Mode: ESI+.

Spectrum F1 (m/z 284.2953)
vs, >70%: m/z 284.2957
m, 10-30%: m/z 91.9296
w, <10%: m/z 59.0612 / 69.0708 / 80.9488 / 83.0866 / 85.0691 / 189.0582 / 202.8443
Composition C18H38NO+; not identified further. This scan alone may not settle the call. RT = 373 s

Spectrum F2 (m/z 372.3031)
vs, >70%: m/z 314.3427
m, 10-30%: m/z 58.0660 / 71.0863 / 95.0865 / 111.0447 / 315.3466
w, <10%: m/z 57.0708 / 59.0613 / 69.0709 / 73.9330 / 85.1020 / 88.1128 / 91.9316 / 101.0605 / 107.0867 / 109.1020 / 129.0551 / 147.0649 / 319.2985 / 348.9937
Small ions: 109.1020 C8H13+, 95.0865 C7H11+, 88.1128 C5H14N+, 71.0863 C5H11+, 69.0709 C5H9+, 59.0613 C2H7N2+, 58.0660 C3H8N+, 57.0708 C4H9+. Formula: undetermined. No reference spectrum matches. RT = 374 s

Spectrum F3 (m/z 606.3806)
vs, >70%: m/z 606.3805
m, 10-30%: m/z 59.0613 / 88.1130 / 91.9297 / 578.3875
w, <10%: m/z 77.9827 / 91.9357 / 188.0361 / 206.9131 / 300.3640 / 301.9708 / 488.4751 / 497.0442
Precursor loses CO to 578.3875. Small ions: 88.1130 C5H14N+, 59.0613 C2H7N2+. Formula: undetermined. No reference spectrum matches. RT = 374 s

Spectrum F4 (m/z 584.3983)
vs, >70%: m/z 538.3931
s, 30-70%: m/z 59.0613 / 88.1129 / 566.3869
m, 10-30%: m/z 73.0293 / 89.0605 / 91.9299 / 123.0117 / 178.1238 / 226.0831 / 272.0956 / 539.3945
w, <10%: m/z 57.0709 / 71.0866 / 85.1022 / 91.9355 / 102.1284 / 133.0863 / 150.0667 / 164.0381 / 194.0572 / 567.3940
Precursor loses CH2O2 to 538.3931. Small ions: 89.0605 C4H9O2+, 88.1129 C5H14N+, 73.0293 C3H5O2+, 71.0866 C5H11+, 59.0613 C2H7N2+. Formula: undetermined. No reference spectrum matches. RT = 376 s

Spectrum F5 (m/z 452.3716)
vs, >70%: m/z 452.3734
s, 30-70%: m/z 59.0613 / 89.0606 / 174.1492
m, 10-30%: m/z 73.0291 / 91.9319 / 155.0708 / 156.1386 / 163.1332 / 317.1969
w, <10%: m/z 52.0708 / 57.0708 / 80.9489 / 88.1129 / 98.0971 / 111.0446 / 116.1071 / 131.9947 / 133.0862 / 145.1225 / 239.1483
C25H51NNaO4+; most likely C25H51NO4 as [M+Na]+. No structure assigned. Class: Fatty Acyls. This ion alone may not settle the call. (p = 0.90). RT = 376 s

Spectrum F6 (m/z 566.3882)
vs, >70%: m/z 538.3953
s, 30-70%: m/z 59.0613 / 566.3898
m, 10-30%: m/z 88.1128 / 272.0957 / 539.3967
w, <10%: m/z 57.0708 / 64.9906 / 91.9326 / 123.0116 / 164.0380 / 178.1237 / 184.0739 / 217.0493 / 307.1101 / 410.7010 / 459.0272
Precursor loses CO to 538.3953. Small ions: 88.1128 C5H14N+, 59.0613 C2H7N2+. Formula: undetermined. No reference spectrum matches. RT = 377 s

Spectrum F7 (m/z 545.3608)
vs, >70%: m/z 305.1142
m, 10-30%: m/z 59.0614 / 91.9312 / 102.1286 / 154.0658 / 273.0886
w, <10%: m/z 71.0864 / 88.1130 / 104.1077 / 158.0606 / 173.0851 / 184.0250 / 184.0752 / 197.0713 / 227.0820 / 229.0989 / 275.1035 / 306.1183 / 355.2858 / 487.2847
Small ions: 104.1077 C5H14NO+, 102.1286 C6H16N+, 88.1130 C5H14N+, 59.0614 C2H7N2+. Candidate ion formulas, none certain: C31H49N2O6+ (89% of fragment height). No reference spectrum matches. RT = 381 s

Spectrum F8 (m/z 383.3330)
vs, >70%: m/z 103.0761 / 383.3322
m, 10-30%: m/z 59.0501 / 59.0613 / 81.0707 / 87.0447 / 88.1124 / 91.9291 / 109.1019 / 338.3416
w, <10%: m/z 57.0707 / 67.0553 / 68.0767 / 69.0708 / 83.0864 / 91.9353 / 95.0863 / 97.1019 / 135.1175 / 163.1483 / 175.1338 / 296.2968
Composition C27H43O+; not identified further. This scan alone may not settle the call. Some main peaks are unassigned, so the spectrum may be mixed. RT = 381 s

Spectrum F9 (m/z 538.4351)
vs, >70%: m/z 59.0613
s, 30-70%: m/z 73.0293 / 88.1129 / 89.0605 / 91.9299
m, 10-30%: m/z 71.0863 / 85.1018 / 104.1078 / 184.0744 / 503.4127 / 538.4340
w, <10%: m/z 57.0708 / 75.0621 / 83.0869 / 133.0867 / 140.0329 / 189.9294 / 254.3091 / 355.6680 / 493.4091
Small ions: 104.1078 C5H14NO+, 89.0605 C4H9O2+, 88.1129 C5H14N+, 85.1018 C6H13+, 73.0293 C3H5O2+, 71.0863 C5H11+, 59.0613 C2H7N2+, 57.0708 C4H9+. Possible markers: 89.0605 (polyethylene glycol unit). Formula: undetermined. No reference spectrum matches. RT = 383 s

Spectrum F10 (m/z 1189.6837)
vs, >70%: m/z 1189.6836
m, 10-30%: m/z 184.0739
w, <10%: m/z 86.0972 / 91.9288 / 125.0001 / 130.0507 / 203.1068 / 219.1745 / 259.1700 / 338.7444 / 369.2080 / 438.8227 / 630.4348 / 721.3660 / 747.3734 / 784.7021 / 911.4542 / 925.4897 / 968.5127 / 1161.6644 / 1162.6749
Precursor loses HCN to 1162.6749, C2H4 to 1161.6644. Small ions: 130.0507 C5H8NO3+, 86.0972 C5H12N+. Formula: undetermined. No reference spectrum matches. RT = 383 s

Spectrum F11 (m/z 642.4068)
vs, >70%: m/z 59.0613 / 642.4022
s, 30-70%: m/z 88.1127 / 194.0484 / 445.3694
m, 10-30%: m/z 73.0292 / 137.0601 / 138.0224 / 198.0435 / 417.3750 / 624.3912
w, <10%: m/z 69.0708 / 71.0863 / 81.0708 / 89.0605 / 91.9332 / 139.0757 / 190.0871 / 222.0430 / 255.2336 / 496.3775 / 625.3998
Small ions: 89.0605 C4H9O2+, 88.1127 C5H14N+, 81.0708 C6H9+, 73.0292 C3H5O2+, 69.0708 C5H9+, 59.0613 C2H7N2+. Formula: undetermined. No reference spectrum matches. RT = 384 s

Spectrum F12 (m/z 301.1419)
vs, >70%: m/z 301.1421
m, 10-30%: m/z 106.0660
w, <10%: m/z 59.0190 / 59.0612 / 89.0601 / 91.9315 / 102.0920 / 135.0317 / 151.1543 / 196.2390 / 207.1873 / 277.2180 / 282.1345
Small ions: 106.0660 C7H8N+, 89.0601 C4H9O2+, 59.0612 C2H7N2+. Possible markers: 89.0601 (polyethylene glycol unit). Formula: undetermined. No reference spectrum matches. RT = 385 s

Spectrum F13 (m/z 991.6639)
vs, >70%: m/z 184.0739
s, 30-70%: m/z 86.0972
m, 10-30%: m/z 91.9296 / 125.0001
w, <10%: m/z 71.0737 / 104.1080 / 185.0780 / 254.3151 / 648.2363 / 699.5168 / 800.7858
Tentatively the lipid LPC 16:0 (C24H50NO7P, [2M+H]+). This ion alone may not settle the call. (p = 0.66). RT = 385 s

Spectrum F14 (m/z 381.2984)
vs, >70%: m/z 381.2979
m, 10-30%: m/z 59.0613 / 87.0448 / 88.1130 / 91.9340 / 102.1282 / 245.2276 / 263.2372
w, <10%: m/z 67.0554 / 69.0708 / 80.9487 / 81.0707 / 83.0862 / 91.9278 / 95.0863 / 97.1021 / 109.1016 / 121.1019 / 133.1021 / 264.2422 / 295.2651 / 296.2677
C21H42NaO4+; most likely C21H42O4 as [M+Na]+. No structure assigned. This scan alone may not settle the call. (p = 0.70). RT = 385 s

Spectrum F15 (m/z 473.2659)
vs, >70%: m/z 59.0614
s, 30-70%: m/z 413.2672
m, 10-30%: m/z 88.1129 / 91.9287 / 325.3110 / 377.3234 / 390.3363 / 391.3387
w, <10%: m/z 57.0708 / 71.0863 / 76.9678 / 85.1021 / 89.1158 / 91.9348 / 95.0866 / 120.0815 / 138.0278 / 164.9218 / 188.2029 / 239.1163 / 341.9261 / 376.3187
Small ions: 88.1129 C5H14N+, 59.0614 C2H7N2+, 57.0708 C4H9+. Formula: undetermined. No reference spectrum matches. RT = 386 s

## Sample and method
Source: Homo sapiens
MS platform: Q-Exactive
Preparation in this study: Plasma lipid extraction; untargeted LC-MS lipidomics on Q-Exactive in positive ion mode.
Clinical group: normal control
Material: plasma
Method: positive mode LC-MS, Q-Exactive
Data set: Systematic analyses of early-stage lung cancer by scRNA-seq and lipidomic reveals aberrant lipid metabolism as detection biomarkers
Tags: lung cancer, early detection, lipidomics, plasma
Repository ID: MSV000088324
